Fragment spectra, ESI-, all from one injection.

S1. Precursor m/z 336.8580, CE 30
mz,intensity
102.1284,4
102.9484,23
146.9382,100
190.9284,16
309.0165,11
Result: Reads as inorganic or metal-containing ion. Confidence 0.80. RT = 1.4 min

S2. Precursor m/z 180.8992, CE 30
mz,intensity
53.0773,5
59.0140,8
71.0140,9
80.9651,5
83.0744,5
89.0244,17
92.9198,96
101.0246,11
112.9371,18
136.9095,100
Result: Reads as inorganic or metal-containing ion. Confidence 0.80. RT = 1.4 min

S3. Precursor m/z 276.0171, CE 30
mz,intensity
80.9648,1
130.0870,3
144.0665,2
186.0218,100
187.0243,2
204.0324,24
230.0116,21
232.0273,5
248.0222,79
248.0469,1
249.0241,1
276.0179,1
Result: Ion formula probably C9H10NO7S-. Confidence 0.67. RT = 1.4 min.
Peak assignments: 186.0218 = C7H8NO3S- loss of C2H2O4 | 204.0324 = C7H10NO4S- loss of C2O3 | 230.0116 = C8H8NO5S- loss of CH2O2 | 232.0273 = C8H10NO5S- loss of CO2 | 248.0222 = C8H10NO6S- loss of CO | 276.0179 = C9H10NO7S- (precursor)

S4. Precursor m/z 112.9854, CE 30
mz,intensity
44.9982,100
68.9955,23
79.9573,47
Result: Ion formula probably C2F3O2-. The spectrum may be mixed. RT = 1.4 min

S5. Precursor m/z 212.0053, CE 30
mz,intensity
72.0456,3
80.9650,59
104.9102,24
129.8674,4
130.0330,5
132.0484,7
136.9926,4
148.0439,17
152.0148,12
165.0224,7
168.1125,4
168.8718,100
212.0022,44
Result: C5H10NO4S2-; most likely C5H11NO4S2 as [M-H]-. No structure assigned. The spectrum may be mixed. RT = 1.4 min

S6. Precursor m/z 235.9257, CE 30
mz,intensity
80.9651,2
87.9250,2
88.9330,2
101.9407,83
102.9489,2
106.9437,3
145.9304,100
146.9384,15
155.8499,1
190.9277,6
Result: Reads as inorganic or metal-containing ion. Confidence 0.80. RT = 1.4 min

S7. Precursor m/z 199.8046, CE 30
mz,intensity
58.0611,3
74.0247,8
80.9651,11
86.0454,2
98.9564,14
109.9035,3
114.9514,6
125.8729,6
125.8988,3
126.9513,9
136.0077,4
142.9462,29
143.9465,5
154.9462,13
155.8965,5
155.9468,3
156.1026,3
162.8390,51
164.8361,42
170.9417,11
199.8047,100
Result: Reads as inorganic or metal-containing ion. Confidence 0.80. RT = 1.4 min

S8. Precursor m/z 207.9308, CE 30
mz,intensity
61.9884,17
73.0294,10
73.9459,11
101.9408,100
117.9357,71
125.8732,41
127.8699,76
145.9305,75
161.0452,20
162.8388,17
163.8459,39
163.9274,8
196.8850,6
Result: Reads as inorganic or metal-containing ion. Confidence 0.80. RT = 1.4 min

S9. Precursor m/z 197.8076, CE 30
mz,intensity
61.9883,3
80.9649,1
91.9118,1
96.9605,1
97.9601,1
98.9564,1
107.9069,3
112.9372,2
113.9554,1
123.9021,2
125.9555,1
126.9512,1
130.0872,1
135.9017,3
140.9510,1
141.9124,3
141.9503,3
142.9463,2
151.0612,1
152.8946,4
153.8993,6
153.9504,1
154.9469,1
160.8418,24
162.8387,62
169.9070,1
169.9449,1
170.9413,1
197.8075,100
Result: Reads as inorganic or metal-containing ion. Confidence 0.80. RT = 1.4 min

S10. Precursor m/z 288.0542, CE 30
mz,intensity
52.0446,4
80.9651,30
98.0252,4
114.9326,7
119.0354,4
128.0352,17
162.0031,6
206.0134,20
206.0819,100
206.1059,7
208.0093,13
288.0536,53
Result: Ion formula probably C11H14NO6S-. Confidence 0.51. RT = 1.4 min.
Peak assignments: 80.9651 = HO3S- | 98.0252 = C4H4NO2- | 119.0354 = C4H7O4- | 128.0352 = C5H6NO3- | 162.0031 = C4H4NO6- | 206.0819 = C11H12NO3- loss of H2O3S | 288.0536 = C11H14NO6S- (precursor)

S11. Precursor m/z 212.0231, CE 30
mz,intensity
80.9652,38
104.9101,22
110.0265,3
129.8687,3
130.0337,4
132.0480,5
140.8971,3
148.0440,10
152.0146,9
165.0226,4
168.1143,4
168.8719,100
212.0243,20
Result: Ion formula probably C5H10NO6S-. Some main peaks are unassigned, so the spectrum may be mixed. The spectrum may be mixed. RT = 1.4 min

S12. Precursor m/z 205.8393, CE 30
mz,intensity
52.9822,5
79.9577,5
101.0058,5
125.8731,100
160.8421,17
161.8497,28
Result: Reads as inorganic or metal-containing ion. Confidence 0.80. RT = 1.4 min

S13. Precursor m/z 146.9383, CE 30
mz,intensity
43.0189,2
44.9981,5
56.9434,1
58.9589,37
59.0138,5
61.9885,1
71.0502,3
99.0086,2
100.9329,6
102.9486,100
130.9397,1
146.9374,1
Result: Likely iron adduct ion: FeC2H3O4-. Confidence 0.97. RT = 1.4 min

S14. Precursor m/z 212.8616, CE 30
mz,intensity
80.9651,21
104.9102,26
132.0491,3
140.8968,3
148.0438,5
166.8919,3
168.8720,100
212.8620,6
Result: Reads as inorganic or metal-containing ion. Confidence 0.80. RT = 1.4 min

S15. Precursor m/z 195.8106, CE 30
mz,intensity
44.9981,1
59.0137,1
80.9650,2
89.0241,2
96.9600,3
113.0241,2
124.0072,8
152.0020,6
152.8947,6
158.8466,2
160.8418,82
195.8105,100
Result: Reads as inorganic or metal-containing ion. A better scan would help confirm this. Confidence 0.78. RT = 1.4 min

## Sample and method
Species: Mus musculus
MS platform: Thermo Orbitrap Exploris 120
Sample metadata: extract: 80% methanol-water; material: ileal contents; dose: 0 mg/kg; time: 8 weeks; treatment: saline control (gavage); strain: C57BL/6J
Project: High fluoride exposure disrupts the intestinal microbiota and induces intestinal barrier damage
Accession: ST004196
